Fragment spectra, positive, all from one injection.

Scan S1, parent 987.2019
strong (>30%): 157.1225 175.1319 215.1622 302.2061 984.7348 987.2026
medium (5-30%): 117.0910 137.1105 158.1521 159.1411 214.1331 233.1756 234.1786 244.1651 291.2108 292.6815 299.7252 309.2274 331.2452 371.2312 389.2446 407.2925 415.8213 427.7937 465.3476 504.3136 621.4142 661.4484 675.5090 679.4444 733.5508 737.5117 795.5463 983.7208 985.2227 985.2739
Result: By mass alone: 157.1225 C9H17O2+, 117.0910 C6H13O2+. RT 12.0 min.

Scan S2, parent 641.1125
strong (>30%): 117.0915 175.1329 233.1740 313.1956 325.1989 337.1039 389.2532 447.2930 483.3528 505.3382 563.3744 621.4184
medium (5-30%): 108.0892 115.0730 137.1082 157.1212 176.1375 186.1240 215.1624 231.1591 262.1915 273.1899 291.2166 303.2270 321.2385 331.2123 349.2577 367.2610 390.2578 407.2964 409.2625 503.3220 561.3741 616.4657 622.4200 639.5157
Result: By mass alone: 117.0915 C6H13O2+. RT 11.7 min.

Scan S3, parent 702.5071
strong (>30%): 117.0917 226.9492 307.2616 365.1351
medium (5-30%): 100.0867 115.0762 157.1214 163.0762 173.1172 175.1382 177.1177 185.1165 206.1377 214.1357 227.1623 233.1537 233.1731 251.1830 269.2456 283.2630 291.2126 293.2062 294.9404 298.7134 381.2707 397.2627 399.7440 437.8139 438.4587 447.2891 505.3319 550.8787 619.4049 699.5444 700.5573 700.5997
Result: Tentative composition C38H73NO8P+. A better scan would help confirm this. RT 13.0 min.

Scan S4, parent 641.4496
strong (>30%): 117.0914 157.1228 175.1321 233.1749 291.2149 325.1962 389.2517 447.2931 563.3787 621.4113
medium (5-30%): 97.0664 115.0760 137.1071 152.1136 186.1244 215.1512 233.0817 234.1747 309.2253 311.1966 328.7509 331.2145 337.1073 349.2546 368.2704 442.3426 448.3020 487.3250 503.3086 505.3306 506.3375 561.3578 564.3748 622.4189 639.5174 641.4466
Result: By mass alone: 137.1071 C8H13N2+, 117.0914 C6H13O2+. RT 11.8 min.

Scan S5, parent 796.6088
strong (>30%): 227.1988 [C14H27O2+] 228.2028 796.5986
medium (5-30%): 132.8993 133.0888 149.1276 155.1389 175.0974 177.0554 185.0793 [C9H13O4+] 189.1244 199.1677 [C12H23O2+] 203.1397 215.1081 222.0725 280.0204 291.1608 313.1971 337.0939 365.1364 433.3311 [C27H45O4+] 447.3094 469.3333 [C23H49O9+] 485.3777 487.3053 501.3389 568.2759 663.4623 708.5198 [C37H74NO11+ (C5H12O lost)] 727.5165 731.5895 792.5627 793.5663 793.6122 794.5072 794.6074
Result: Tentative composition C42H86NO12+. A better scan would help confirm this. Estimated probability 0.66. RT 10.5 min.
Ranked candidates for C42H82O12 [M+NH4]+: CCCCCCCCCCCC(=O)OCCOCCOCCOCCOCCOCCOCCOCCOCCOC(=O)CCCCCCCCCCC, p=45%; none of these, p=55%

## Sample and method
Source: Homo sapiens
Mass spectrometer: maXis
Study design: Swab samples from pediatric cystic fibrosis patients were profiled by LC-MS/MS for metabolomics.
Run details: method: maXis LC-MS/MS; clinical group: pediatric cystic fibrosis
Dataset: Pediatric CF samples
